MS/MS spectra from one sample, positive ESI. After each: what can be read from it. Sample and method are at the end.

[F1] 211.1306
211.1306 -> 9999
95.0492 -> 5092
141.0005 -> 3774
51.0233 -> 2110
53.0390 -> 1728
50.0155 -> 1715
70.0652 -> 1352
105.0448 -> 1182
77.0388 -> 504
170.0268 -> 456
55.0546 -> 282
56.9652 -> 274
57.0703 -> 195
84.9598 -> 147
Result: Low-mass fragments fit 55.0546 C4H7+. Elutes at 6.5 min.

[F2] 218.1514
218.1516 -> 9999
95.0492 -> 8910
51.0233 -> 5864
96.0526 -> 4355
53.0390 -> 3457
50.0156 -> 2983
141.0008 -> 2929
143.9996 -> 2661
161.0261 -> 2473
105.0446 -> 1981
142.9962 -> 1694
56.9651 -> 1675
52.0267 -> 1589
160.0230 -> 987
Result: Best ion formula, uncertain: C12H21NNaO+. This ion alone may not settle the call. Elutes at 6.5 min.

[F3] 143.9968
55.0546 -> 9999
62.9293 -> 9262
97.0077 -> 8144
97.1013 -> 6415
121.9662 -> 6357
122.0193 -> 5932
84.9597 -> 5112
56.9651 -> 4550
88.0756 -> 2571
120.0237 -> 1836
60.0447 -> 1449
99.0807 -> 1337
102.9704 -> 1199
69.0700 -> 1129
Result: Reads as inorganic or metal-containing ion. A better scan would help confirm this. Elutes at 6.5 min.

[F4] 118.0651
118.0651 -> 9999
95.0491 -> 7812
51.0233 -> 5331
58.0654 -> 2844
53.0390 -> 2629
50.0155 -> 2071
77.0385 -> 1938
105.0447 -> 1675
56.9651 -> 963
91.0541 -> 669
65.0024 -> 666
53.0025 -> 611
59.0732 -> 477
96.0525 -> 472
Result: Composition C8H8N+; not identified further. May be an in-source fragment. Elutes at 6.5 min.

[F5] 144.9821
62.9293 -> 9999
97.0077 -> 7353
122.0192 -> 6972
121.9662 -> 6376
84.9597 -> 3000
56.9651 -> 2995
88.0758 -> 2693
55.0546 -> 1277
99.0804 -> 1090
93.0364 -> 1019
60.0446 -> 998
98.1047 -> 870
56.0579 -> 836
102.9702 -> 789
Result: Reads as inorganic or metal-containing ion. A better scan would help confirm this. Elutes at 6.5 min.

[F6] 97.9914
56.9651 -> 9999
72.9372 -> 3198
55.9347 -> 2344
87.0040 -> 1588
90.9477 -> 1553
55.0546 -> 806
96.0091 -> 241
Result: Reads as inorganic or metal-containing ion. Elutes at 6.5 min.

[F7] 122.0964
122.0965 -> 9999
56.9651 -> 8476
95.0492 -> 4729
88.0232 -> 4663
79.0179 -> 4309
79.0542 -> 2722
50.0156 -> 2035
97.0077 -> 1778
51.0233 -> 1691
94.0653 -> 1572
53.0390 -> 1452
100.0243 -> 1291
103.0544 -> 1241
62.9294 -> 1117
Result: Precursor loses C2H4 to 94.0653. Best ion formula, uncertain: C8H12N+. A better scan would help confirm this. Some main peaks are unassigned, so the spectrum may be mixed. Elutes at 6.5 min.

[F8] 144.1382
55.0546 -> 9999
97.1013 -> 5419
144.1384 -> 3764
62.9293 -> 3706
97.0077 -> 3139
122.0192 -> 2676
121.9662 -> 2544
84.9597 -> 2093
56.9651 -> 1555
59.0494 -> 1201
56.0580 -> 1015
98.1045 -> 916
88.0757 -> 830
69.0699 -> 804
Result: Fragments: 97.1013 C7H13+, 55.0546 C4H7+. Composition C8H18NO+; not identified further. Elutes at 6.5 min.

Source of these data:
Source: Homo sapiens
MS platform: Q Exactive
Study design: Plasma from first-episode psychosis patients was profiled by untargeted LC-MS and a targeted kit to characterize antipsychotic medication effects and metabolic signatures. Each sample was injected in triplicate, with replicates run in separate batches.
Material: plasma
Clinical group: first episode psychosis
Study: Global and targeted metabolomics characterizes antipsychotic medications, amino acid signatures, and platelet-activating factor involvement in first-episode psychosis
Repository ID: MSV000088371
